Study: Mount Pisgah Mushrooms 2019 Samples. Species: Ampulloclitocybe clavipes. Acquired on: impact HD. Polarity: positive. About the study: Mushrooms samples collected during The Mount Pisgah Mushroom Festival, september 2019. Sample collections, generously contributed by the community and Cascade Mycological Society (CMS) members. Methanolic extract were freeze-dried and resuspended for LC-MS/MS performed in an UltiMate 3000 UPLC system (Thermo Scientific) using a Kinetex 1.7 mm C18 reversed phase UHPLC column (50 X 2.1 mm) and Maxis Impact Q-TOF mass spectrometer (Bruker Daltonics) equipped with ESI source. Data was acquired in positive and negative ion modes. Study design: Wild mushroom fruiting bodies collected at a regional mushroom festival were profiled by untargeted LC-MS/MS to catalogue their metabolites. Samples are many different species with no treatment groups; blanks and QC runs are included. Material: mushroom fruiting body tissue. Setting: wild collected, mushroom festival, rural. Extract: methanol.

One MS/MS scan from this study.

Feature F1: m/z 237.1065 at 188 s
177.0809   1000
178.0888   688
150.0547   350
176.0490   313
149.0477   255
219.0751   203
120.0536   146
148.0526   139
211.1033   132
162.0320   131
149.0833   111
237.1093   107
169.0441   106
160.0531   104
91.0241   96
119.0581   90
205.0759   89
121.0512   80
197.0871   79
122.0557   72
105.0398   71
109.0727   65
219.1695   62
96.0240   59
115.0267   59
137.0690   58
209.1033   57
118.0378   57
Neutral losses: C5H8 to 169.0441.
